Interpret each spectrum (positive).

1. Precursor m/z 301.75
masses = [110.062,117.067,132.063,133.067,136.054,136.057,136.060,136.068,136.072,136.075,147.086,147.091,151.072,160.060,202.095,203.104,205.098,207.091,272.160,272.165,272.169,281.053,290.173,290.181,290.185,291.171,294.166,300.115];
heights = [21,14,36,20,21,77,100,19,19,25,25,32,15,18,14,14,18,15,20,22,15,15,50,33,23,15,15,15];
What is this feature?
No confident match or formula. RT 12.0 min.

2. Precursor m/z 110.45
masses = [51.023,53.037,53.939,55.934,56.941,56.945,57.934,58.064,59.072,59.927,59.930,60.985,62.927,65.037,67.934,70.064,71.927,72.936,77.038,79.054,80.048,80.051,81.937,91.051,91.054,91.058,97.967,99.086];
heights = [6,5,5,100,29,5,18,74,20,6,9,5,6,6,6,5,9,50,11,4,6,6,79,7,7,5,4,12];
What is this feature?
Unassigned. RT 12.0 min.

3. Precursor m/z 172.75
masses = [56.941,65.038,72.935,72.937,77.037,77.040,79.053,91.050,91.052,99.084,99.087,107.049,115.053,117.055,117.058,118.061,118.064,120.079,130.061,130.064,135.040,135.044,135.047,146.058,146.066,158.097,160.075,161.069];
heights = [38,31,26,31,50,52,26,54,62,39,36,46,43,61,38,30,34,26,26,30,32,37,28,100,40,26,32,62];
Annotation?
Unknown. RT 12.0 min.

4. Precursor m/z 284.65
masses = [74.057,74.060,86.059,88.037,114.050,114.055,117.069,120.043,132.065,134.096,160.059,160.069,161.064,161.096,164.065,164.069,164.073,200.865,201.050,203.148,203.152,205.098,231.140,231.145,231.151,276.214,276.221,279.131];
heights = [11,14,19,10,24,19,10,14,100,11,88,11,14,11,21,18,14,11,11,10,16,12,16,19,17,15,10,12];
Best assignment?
Low-mass fragments fit 74.060 C3H8NO+. RT 12.0 min.

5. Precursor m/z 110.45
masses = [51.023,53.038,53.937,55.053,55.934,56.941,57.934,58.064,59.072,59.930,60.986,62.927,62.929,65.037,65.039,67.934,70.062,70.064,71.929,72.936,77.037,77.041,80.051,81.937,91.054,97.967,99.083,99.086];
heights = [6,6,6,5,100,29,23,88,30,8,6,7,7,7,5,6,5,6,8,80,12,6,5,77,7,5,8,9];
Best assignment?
No annotation. RT 12.0 min.

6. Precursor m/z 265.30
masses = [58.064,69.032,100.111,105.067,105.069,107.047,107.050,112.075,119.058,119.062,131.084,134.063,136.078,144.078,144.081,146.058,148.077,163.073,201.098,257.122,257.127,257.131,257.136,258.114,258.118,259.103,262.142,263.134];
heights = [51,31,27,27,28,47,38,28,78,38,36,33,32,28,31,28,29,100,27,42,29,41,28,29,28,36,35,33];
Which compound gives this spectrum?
No annotation. RT 12.0 min.

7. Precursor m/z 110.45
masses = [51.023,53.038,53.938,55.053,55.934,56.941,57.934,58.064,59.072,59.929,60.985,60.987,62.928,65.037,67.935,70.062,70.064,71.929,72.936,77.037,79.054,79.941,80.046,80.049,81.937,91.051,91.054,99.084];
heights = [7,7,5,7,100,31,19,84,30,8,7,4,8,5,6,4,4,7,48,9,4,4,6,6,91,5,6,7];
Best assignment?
Unassigned. RT 12.0 min.

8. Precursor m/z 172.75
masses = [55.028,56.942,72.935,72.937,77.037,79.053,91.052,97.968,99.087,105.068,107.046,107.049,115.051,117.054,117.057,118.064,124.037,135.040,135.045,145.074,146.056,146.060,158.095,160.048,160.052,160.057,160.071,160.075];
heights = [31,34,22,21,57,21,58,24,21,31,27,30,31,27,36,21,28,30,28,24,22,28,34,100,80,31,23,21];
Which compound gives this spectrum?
No annotation. RT 12.0 min.

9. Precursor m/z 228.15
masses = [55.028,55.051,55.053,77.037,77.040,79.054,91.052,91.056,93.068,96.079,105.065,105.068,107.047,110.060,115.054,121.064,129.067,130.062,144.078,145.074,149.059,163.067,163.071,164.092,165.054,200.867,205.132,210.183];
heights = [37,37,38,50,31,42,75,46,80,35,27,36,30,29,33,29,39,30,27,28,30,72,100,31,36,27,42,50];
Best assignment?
Low-mass fragments fit 115.054 C9H7+. RT 12.0 min.

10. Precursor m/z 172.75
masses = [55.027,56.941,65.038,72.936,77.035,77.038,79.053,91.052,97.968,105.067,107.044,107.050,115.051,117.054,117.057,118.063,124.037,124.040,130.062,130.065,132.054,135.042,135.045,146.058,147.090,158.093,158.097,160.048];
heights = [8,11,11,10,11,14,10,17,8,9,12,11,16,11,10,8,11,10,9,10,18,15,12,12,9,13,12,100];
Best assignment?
No annotation. RT 12.0 min.

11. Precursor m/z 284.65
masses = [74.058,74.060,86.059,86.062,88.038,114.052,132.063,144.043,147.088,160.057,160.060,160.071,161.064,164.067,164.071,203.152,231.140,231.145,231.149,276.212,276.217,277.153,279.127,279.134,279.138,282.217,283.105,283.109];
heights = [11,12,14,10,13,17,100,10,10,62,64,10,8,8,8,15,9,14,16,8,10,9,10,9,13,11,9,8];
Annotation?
Low-mass fragments fit 74.060 C3H8NO+. RT 12.0 min.

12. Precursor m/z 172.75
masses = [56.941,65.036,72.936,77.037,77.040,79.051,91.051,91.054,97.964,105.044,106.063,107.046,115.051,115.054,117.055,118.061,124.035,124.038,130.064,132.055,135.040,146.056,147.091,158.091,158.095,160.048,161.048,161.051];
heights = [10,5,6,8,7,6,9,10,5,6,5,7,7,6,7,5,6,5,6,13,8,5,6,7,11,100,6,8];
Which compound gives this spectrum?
No annotation. RT 12.1 min.

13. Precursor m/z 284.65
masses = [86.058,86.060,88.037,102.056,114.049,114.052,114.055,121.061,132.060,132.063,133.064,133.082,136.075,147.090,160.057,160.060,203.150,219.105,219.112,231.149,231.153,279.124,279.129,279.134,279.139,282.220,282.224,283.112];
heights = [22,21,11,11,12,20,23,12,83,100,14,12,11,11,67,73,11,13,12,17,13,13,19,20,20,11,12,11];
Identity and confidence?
Unknown. RT 12.1 min.

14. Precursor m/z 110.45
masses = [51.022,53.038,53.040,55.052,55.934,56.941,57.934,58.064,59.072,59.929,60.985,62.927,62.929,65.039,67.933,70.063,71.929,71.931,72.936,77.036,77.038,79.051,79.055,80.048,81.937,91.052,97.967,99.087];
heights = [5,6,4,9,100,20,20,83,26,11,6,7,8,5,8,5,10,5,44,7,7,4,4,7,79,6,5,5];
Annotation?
Not annotated. RT 12.1 min.

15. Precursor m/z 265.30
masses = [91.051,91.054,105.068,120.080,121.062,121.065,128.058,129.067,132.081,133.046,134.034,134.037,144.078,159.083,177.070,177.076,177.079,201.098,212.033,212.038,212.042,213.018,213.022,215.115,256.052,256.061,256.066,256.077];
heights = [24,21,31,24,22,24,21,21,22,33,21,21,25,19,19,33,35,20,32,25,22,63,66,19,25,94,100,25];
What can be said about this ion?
Unknown. RT 12.1 min.

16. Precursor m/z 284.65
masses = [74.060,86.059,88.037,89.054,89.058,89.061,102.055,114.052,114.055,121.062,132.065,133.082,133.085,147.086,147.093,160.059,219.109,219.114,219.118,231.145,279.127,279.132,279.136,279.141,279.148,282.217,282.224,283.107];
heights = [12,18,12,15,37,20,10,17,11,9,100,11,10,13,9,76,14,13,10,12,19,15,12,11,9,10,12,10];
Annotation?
Low-mass fragments fit 74.060 C3H8NO+. RT 12.1 min.

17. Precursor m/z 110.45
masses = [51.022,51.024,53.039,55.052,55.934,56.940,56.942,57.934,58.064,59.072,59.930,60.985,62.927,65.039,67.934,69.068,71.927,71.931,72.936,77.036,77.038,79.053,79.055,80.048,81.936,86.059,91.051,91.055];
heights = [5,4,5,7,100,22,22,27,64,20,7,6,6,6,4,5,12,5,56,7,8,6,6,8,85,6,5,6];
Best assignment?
Not annotated. RT 12.1 min.

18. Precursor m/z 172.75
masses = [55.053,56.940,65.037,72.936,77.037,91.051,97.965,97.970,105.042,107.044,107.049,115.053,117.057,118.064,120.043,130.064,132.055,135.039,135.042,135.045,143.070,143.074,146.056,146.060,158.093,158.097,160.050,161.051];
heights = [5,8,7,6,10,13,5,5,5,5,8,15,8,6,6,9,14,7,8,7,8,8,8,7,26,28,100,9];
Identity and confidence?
No confident match or formula. RT 12.1 min.

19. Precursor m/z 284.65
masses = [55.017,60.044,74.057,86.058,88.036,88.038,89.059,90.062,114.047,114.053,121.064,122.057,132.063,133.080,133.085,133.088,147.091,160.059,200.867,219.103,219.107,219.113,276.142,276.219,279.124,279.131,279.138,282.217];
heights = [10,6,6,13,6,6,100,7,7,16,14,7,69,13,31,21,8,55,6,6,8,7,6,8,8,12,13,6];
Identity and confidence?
Unassigned. RT 12.1 min.

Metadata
Study organism: Water
Preparation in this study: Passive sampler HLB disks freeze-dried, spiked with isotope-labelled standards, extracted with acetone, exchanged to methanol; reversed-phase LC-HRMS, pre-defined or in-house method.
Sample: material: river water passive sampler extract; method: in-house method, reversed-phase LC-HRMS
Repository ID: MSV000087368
